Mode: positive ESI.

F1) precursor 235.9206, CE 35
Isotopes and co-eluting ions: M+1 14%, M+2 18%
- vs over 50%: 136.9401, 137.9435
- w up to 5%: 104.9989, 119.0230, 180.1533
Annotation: Likely inorganic or metal-containing ion. Estimated probability 0.65. tR 6.5 min.

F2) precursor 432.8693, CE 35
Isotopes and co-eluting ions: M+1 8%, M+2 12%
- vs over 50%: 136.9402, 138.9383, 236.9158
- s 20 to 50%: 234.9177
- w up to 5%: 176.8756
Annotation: Likely inorganic or metal-containing ion. Estimated probability 0.80. tR 6.5 min.

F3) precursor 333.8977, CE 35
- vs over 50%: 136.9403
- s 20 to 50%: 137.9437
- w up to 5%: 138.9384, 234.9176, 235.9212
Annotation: Likely inorganic or metal-containing ion. Estimated probability 0.80. tR 6.5 min.

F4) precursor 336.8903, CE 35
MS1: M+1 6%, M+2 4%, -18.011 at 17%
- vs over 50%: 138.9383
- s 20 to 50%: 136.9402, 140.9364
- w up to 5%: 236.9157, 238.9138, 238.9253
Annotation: Likely inorganic or metal-containing ion. Estimated probability 0.80. tR 6.5 min.

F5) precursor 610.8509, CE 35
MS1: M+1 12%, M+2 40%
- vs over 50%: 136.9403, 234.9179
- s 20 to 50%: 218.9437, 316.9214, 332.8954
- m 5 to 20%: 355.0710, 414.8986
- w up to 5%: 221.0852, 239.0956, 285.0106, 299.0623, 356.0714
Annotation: Likely inorganic or metal-containing ion. Estimated probability 0.80. tR 6.5 min.

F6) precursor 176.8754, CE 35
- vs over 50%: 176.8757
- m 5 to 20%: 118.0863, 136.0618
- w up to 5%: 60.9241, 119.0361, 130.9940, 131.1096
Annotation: No formula scored well. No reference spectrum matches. tR 6.6 min.

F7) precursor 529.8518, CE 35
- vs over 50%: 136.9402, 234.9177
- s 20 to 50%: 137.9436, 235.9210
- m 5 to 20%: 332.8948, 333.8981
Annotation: Likely inorganic or metal-containing ion. Estimated probability 0.80. tR 6.6 min.

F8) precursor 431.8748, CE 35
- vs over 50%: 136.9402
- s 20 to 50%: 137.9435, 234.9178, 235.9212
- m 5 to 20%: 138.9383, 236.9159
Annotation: Likely inorganic or metal-containing ion. Estimated probability 0.80. tR 6.6 min.

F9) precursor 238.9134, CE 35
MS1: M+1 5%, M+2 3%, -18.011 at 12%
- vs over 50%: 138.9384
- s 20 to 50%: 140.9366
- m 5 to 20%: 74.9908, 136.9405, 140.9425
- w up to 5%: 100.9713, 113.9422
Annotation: Likely inorganic or metal-containing ion. Estimated probability 0.80. tR 6.6 min.

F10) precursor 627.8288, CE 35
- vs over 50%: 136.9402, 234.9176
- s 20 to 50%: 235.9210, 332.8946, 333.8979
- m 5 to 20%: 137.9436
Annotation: Likely inorganic or metal-containing ion. Estimated probability 0.80. tR 6.6 min.

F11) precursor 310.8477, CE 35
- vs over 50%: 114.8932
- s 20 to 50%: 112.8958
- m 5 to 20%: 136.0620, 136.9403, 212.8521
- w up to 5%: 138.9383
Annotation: Likely inorganic or metal-containing ion. Estimated probability 0.80. tR 6.6 min.

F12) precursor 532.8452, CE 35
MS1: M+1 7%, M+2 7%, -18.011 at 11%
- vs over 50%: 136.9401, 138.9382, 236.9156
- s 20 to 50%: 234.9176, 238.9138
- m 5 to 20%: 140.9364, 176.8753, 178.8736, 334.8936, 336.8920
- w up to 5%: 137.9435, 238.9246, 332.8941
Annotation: Likely inorganic or metal-containing ion. Estimated probability 0.80. tR 6.6 min.

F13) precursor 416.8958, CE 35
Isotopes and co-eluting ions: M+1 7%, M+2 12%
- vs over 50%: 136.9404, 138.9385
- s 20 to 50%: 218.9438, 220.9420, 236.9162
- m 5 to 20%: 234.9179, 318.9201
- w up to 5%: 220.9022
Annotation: Likely inorganic or metal-containing ion. Estimated probability 0.80. tR 6.6 min.

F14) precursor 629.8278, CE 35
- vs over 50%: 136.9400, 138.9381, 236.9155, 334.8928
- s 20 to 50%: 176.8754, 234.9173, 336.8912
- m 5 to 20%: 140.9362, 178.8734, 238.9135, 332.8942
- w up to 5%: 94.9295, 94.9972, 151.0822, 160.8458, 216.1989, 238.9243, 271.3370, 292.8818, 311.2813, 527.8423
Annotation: Likely inorganic or metal-containing ion. Estimated probability 0.80. tR 6.6 min.

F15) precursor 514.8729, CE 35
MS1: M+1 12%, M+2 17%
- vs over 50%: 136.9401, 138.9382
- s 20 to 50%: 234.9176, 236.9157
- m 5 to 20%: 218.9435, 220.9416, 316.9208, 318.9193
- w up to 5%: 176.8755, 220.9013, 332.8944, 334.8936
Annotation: Likely inorganic or metal-containing ion. Estimated probability 0.80. tR 6.6 min.

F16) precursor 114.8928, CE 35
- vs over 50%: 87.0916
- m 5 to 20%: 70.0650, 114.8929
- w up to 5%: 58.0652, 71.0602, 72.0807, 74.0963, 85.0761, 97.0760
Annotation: No formula scored well. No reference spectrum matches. The spectrum may be mixed. tR 6.6 min.

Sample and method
Species: Homo sapiens
Mass spectrometer: Thermo Orbitrap Fusion Lumos Tribrid
Study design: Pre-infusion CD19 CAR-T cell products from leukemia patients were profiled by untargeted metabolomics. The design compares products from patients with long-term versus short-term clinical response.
Material: pre-infusion CD19 CAR-T cells
Clinical group: leukemia
Method: HILIC positive mode
Run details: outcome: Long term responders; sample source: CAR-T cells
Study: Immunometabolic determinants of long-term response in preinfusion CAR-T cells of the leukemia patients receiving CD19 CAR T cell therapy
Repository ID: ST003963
